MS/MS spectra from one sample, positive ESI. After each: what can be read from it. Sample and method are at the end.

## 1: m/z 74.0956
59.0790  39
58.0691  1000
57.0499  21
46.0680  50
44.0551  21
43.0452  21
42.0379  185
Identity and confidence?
Ion formula C4H12N+; adduct and structure open. Some main peaks are unassigned, so the spectrum may be mixed. Observed at 216 s.

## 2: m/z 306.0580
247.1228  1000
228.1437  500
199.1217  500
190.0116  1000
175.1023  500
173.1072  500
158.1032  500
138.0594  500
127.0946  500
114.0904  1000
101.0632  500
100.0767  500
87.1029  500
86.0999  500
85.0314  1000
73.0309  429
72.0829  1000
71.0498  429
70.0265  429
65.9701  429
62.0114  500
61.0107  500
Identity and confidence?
Ion formula C10H13KN5O4+; adduct and structure open. This ion alone may not settle the call. Some main peaks are unassigned, so the spectrum may be mixed. Observed at 216 s.

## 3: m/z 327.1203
315.1557  406
309.1104  103
297.1421  103
282.0488  69
253.1186  103
207.0454  69 = C6H11N2O4S+
197.0607  695 = C5H13N2O4S+
180.0287  103
170.1559  103 = C10H20NO+
168.0326  137 = C4H10NO4S+
138.0526  69
137.0473  69
126.0211  1000 = C5H4NO3+
111.0443  69 = C6H7O2+
98.9845  577
91.0550  34
85.0702  34
83.0552  34
81.0744  69
72.0470  69
59.0638  777
42.0397  103
Which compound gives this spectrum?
Ion C11H23N2O7S+, likely [M+H]+ of C11H22N2O7S; structure open. Estimated probability 0.75. Observed at 213 s.
Ranked candidates for C11H22N2O7S [M+H]+: CC(C)(CO)C(O)C(=O)NCCC(=O)NCCS(=O)(=O)O, p=0.43; other, p=0.57

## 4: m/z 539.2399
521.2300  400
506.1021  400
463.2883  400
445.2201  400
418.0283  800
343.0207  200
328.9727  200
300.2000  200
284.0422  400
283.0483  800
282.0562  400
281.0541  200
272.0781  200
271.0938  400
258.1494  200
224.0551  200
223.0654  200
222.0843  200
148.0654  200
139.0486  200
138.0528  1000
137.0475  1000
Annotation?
Formula candidates: C26H39N2O8S+ 0.10. Observed at 203 s.

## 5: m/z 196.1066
138.0560  1000 = C7H8NO2+
106.0305  29
94.0671  78 = C6H8N+
78.0351  103 = C5H4N+
59.0627  140
Which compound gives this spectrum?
Best ion formula, uncertain: C9H14N3O2+. Estimated probability 0.81. Observed at 205 s.

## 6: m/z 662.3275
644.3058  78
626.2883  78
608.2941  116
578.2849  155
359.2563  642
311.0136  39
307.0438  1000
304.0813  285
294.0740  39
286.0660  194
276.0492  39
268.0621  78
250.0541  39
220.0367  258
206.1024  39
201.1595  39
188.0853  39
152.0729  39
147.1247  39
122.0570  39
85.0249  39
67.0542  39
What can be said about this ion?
Formula candidates: C36H49NNaO9+ 0.08. Observed at 204 s.

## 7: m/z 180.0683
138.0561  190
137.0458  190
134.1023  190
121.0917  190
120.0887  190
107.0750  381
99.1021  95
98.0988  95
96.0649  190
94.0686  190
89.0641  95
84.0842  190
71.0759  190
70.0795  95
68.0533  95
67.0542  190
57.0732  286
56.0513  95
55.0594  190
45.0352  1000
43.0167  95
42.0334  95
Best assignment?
Neutral losses: C3H2O3 to 94.0686. By mass alone: 56.0513 C3H6N+, 45.0352 C2H5O+, 43.0167 C2H3O+, 42.0334 C2H4N+. Observed at 212 s.

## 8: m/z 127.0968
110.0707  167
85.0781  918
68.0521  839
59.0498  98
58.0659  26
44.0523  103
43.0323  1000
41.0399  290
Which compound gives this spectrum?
Neutral losses: NH3 to 110.0707. Observed at 216 s.

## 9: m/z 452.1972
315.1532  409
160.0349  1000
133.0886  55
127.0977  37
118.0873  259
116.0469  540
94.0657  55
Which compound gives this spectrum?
By mass alone: 118.0873 C5H12NO2+. Formula candidates: C25H30N3O3S+ 0.23. Observed at 214 s.

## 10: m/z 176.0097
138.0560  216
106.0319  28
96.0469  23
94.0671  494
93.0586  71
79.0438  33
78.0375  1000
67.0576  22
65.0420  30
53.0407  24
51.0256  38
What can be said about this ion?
Ion formula C7H7KNO2+; adduct and structure open. This ion alone may not settle the call. Some main peaks are unassigned, so the spectrum may be mixed. Observed at 205 s.

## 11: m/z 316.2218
285.0212  36
283.0461  377
282.0587  36
267.0324  36
245.1827  36
227.1727  72
209.0260  36
207.0053  36
196.0050  36
179.0931  145
176.0148  109
158.1298  36
157.1347  663 = C8H17N2O+
138.0660  36
132.0242  145
98.9791  36
88.1144  36
86.0986  1000 = C5H12N+
85.0302  31
82.0657  31
44.0533  72
41.0453  31
Best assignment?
Ion C15H30N3O4+, likely [M+H]+ of C15H29N3O4; structure open. Estimated probability 0.70. Observed at 206 s.
Ranked candidates for C15H29N3O4 [M+H]+: Ala-Leu-Leu, CC(C)CC(NC(=O)C(CC(C)C)NC(=O)C(C)N)C(=O)O, p=0.19; Ala-Leu-Ile, CCC(C)C(NC(=O)C(CC(C)C)NC(=O)C(C)N)C(=O)O, p=0.08; Ala-Ile-Ile, CCC(C)C(NC(=O)C(NC(=O)C(C)N)C(C)CC)C(=O)O, p=0.08; Ala-Ile-Leu, CCC(C)C(NC(=O)C(C)N)C(=O)NC(CC(C)C)C(=O)O, p=0.07; Leu-Ala-Leu, CC(C)CC(N)C(=O)NC(C)C(=O)NC(CC(C)C)C(=O)O, p=0.07; other, p=0.51

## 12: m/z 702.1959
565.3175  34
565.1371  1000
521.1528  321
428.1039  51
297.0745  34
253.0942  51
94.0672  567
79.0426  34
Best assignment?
By mass alone: 94.0672 C6H8N+. Formula candidates: C40H32NO11+ 0.12. Observed at 207 s.

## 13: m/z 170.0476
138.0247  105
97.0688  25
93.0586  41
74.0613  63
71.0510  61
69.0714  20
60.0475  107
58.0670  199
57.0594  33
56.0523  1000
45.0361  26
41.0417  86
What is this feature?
By mass alone: 74.0613 C3H8NO+, 71.0510 C4H7O+. Observed at 208 s.

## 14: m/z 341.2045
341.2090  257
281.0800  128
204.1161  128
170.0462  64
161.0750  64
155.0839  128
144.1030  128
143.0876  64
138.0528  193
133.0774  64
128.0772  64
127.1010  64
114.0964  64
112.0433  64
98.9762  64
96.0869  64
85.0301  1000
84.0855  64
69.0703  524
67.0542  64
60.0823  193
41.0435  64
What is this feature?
By mass alone: 143.0876 C11H11+, 85.0301 C4H5O2+, 69.0703 C5H9+, 60.0823 C3H10N+. Formula candidates: C17H29N2O5+ 0.23. Observed at 211 s.

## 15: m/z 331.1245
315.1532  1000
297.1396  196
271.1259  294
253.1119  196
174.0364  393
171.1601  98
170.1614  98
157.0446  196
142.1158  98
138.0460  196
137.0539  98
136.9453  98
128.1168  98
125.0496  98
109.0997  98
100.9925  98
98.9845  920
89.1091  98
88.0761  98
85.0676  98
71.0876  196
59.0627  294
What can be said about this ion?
Best ion formula, uncertain: C12H24KN2O6+. This ion alone may not settle the call. Observed at 214 s.

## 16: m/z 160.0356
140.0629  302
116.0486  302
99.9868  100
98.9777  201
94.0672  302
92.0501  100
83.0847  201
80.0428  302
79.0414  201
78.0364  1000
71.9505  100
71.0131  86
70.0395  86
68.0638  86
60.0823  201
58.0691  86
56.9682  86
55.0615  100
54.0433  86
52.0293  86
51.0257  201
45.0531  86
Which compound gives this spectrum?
Ion formula C7H7NNaO2+; adduct and structure open. This ion alone may not settle the call. Some main peaks are unassigned, so the spectrum may be mixed. Observed at 206 s.

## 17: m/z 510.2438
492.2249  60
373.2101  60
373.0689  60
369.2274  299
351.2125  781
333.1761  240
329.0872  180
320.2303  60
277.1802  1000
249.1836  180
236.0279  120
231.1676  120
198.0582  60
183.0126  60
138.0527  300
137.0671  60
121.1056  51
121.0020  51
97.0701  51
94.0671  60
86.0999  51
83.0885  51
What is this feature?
Neutral losses: C2H8NO4P to 369.2274. By mass alone: 94.0671 C6H8N+. Observed at 205 s.

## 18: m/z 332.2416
291.0694  81
198.1553  54
182.0824  54 = C9H12NO3+
173.1276  27
170.1525  54
161.1160  27
159.0305  1000 = C6H7O5+
157.0466  27
153.1319  27
149.0588  107
144.1080  27
139.0535  27
138.0594  27
114.0544  27
105.0359  81 = C7H5O+
98.9720  27
86.0960  54
85.0314  134
82.0682  27
74.0625  54
72.0841  54
59.0650  27
What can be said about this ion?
Best ion formula, uncertain: C17H34NO5+. This spectrum alone may not be enough to confirm it. Estimated probability 0.69. Observed at 204 s.

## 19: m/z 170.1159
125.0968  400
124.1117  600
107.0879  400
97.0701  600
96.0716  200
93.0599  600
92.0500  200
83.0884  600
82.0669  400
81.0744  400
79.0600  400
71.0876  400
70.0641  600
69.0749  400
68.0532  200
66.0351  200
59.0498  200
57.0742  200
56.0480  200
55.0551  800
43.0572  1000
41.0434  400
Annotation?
Best ion formula, uncertain: C9H16NO2+. This spectrum alone may not be enough to confirm it. Some main peaks are unassigned, so the spectrum may be mixed. Observed at 214 s.

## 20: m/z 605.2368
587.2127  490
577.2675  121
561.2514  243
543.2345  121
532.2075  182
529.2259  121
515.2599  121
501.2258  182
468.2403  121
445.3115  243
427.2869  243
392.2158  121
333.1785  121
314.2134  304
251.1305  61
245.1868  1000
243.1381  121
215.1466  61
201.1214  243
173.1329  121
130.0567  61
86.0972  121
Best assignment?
Neutral losses: CO2 to 561.2514. By mass alone: 86.0972 C5H12N+. Observed at 213 s.

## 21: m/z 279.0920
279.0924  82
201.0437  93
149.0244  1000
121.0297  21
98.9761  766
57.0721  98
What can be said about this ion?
Ion formula C18H16OP+; adduct and structure open. Some main peaks are unassigned, so the spectrum may be mixed. Observed at 213 s.

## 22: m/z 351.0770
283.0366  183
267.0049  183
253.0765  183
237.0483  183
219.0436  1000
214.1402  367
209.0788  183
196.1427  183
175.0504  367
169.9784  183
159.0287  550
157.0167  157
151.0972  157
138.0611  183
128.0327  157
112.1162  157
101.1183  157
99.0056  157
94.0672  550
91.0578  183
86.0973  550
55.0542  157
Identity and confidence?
By mass alone: 94.0672 C6H8N+, 86.0973 C5H12N+, 55.0542 C4H7+. Observed at 206 s.

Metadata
Organism: Haliotis discus hannai
Instrument: ABI Sciex 5600 TripleTOF
Method: positive ion mode, HILIC
Treatment: 31 °C acute heat for 3 hours
Acclimation: 30 °C for 62 days
Material: hepatopancreas
Sample: chromatography: HILIC; Acquity UPLC BEH Amide (100 x 2.1mm, 1.7µm); heat exposure: group H exposure to 31°C for 3hours
Study: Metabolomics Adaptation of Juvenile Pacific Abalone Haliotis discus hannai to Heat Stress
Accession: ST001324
